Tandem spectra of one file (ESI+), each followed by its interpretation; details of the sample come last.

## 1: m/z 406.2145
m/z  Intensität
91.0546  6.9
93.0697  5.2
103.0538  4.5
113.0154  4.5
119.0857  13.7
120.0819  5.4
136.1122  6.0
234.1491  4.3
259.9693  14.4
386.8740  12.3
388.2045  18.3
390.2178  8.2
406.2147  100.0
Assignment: Ion formula probably C23H33ClNO3+. A better scan would help confirm this. Estimated probability 0.66. Observed at 5.8 min.
Peak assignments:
  406.2147 precursor
  388.2045 C23H31ClNO2+
  234.1491 C14H20NO2+
  136.1122 C9H14N+
  119.0857 C9H11+
  113.0154 C6H6Cl+
  103.0538 C8H7+
  93.0697 C7H9+
  91.0546 C7H7+
Possible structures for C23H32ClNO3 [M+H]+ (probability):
  0.12 halichlorine, CC1C=CC(O)C=C(Cl)CCOC(=O)C2=CCC3CCCC4(CCCC14)N3C2
  0.88 none of these

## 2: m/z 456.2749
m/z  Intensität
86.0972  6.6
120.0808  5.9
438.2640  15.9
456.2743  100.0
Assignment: Ion formula probably C28H34N5O+. Estimated probability 0.82. Observed at 6.0 min.
Peak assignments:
  456.2743 precursor
  438.2640 C28H32N5+
  120.0808 C8H10N+
  86.0972 C5H12N+
Possible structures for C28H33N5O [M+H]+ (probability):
  0.26 CC(C)N1CCN(c2ccc(-c3[nH]nc4nc(-c5ccc(C(C)(C)O)cc5)ccc34)cc2)CC1
  0.74 none of these

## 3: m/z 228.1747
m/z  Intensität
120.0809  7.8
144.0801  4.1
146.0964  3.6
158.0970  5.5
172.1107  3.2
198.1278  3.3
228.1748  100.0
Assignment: C16H22N+; most likely C16H21N as [M+H]+. No structure assigned. Estimated probability 0.71. Observed at 6.0 min.
Peak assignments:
  228.1748 precursor
  198.1278 C14H16N+
  172.1107 C12H14N+
  158.0970 C11H12N+
  146.0964 C10H12N+
  144.0801 C10H10N+
  120.0809 C8H10N+

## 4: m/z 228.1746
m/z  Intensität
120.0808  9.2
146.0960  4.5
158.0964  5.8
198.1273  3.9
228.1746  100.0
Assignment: C16H22N+; most likely C16H21N as [M+H]+. No structure assigned. Estimated probability 0.89. Observed at 6.1 min.
Peak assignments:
  228.1746 precursor
  198.1273 C14H16N+
  158.0964 C11H12N+
  146.0960 C10H12N+
  120.0808 C8H10N+
Possible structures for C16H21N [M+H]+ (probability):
  0.26 CC1=CCC=C(C)CNc2ccc(cc2)CC1
  0.04 1,3,3-trimethyl-N-phenylbicyclo[2.2.1]heptan-2-imine, CC12CCC(C1)C(C)(C)C2=Nc1ccccc1
  0.70 none of these

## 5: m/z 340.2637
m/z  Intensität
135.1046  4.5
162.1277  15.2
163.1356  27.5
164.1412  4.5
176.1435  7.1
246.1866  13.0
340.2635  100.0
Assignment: C23H34NO+; most likely C23H33NO as [M+H]+. No structure assigned. Estimated probability 0.75. Observed at 6.4 min.
Peak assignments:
  340.2635 precursor
  176.1435 C12H18N+
  163.1356 C11H17N+•
  162.1277 C11H16N+
  135.1046 C9H13N+•

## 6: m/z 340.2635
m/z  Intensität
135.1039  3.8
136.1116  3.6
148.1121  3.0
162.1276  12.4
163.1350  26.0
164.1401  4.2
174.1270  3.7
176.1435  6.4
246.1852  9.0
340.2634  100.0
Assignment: C23H34NO+; most likely C23H33NO as [M+H]+. No structure assigned. Estimated probability 0.76. Observed at 6.5 min.
Peak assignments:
  340.2634 precursor
  246.1852 C16H24NO+
  176.1435 C12H18N+
  174.1270 C12H16N+
  163.1350 C11H17N+•
  162.1276 C11H16N+
  148.1121 C10H14N+
  136.1116 C9H14N+
  135.1039 C9H13N+•

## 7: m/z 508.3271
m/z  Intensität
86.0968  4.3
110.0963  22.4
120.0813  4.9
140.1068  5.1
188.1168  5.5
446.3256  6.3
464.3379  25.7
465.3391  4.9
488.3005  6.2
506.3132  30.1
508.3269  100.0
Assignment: Neutral losses: CO2 to 464.3379. Fragments with one fitting formula: 140.1068 C8H14NO+, 110.0963 C7H12N+, 86.0968 C5H12N+. Observed at 6.5 min.

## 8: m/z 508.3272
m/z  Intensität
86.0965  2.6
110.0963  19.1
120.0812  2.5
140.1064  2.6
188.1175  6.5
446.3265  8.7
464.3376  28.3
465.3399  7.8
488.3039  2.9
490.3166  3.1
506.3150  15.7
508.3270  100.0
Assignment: Neutral losses: H2O to 490.3166, CO2 to 464.3376. Fragments with one fitting formula: 110.0963 C7H12N+, 86.0965 C5H12N+. Observed at 6.5 min.

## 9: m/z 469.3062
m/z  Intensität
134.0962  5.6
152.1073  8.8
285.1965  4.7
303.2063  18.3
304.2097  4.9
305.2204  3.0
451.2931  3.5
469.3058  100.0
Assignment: Formula candidates: C28H41N2O4+ (score 0.73, explains 87%). If right, neutral C28H40N2O4, [M+H]+. Under C28H41N2O4+: peaks explained: 451.2931 C28H39N2O3+, 305.2204 C18H29N2O2+, 303.2063 C18H27N2O2+, 285.1965 C18H25N2O+, 152.1073 C9H14NO+, 134.0962 C9H12N+. Observed at 6.6 min.

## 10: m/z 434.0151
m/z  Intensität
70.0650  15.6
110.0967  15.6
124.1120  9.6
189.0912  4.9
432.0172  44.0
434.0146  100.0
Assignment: Fragments with one fitting formula: 124.1120 C8H14N+, 110.0967 C7H12N+, 70.0650 C4H8N+. Commonly read as 70.0650 (proline immonium), though other structures fit. Observed at 6.6 min.

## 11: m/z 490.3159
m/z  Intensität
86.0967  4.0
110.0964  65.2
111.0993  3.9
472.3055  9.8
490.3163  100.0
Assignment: Composition C28H44NO6+; not identified further. A better scan would help confirm this. Estimated probability 0.98. Observed at 6.6 min.
Peak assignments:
  490.3163 precursor
  472.3055 C28H42NO5+
  110.0964 C7H12N+
  86.0967 C5H12N+
Possible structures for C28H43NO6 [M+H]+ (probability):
  0.13 Borrelidin, CC1CC(C)CC(C)C(O)C(C#N)=CC=CCC(C2CCCC2C(=O)O)OC(=O)CC(O)C(C)C1
  0.87 none of these

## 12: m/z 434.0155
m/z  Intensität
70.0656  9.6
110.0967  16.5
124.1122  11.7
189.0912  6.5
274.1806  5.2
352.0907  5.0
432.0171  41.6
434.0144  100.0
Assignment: Fragments with one fitting formula: 124.1122 C8H14N+, 110.0967 C7H12N+, 70.0656 C4H8N+. Commonly read as 70.0656 (proline immonium), though other structures fit. Observed at 6.7 min.

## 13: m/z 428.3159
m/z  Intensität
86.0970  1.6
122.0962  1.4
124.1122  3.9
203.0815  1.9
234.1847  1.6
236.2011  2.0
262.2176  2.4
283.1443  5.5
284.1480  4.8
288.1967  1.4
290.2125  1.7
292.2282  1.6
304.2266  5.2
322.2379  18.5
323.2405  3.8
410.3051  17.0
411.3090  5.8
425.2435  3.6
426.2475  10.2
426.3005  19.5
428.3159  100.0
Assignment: Formula candidates: C27H42NO3+ (score 0.92, explains 49%). If right, neutral C27H41NO3, [M+H]+. Under C27H42NO3+: fragments: 410.3051 C27H40NO2+, 322.2379 C19H32NO3+, 304.2266 C19H30NO2+, 236.2011 C15H26NO+, 234.1847 C15H24NO+, 124.1122 C8H14N+, 122.0962 C8H12N+, 86.0970 C5H12N+. Neutral losses: H2O to 410.3051. Observed at 6.7 min.

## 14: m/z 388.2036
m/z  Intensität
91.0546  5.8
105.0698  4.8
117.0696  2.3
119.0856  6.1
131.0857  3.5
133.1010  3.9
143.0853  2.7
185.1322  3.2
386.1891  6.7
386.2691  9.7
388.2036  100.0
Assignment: Fragments with one fitting formula: 143.0853 C11H11+, 133.1010 C10H13+, 131.0857 C10H11+, 119.0856 C9H11+, 117.0696 C9H9+, 105.0698 C8H9+, 91.0546 C7H7+. Commonly read as 91.0546 (benzyl or tropylium), though other structures fit. Observed at 6.7 min.

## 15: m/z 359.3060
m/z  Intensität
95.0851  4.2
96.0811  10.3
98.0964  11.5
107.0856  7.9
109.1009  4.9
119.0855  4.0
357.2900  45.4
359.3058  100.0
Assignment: Formula candidates: C23H39N2O+ (score 0.69, explains 100%). If right, neutral C23H38N2O, [M+H]+. Under C23H39N2O+: fragments: 119.0855 C9H11+, 109.1009 C8H13+, 107.0856 C8H11+, 98.0964 C6H12N+, 96.0811 C6H10N+, 95.0851 C7H11+. Observed at 6.7 min.

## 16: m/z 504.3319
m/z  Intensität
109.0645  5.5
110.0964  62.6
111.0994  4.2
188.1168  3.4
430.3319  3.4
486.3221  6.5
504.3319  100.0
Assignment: Formula candidates: C29H46NO6+ (score 0.87, explains 79%). Under C29H46NO6+: fragments: 486.3221 C29H44NO5+, 430.3319 C27H44NO3+, 110.0964 C7H12N+, 109.0645 C7H9O+. Neutral losses: H2O to 486.3221. Observed at 6.7 min.

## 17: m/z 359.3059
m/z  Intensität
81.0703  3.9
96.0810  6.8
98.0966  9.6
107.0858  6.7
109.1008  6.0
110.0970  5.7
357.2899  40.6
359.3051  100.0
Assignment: Formula candidates: C23H39N2O+ (score 0.64, explains 89%). If right, neutral C23H38N2O, [M+H]+. Under C23H39N2O+: main product ions: 110.0970 C7H12N+, 109.1008 C8H13+, 107.0858 C8H11+, 98.0966 C6H12N+, 96.0810 C6H10N+, 81.0703 C6H9+. Observed at 6.7 min.

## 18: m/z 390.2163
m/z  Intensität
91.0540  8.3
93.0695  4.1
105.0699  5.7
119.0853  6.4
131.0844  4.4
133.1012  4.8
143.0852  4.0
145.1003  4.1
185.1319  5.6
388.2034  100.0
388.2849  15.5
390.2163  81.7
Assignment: Fragments with one fitting formula: 119.0853 C9H11+, 105.0699 C8H9+, 91.0540 C7H7+. Observed at 6.8 min.

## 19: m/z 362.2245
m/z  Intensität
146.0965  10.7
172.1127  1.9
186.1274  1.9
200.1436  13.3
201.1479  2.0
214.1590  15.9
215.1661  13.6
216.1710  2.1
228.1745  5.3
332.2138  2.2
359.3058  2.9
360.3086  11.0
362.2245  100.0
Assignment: Formula candidates: C21H33NO2P+ (score 0.37, explains 68%); C20H32N3OS+ (score 0.10, explains 68%). Neutral losses: CH2O to 332.2138. Fragments with one fitting formula: 146.0965 C10H12N+. Observed at 6.8 min.

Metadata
Source: Ircinia (sponge)
Setting: Solomon Islands
Extract: dichloromethane-methanol (1:1)
Method: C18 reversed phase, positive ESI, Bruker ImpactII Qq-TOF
Material: frozen sponge tissue
Title: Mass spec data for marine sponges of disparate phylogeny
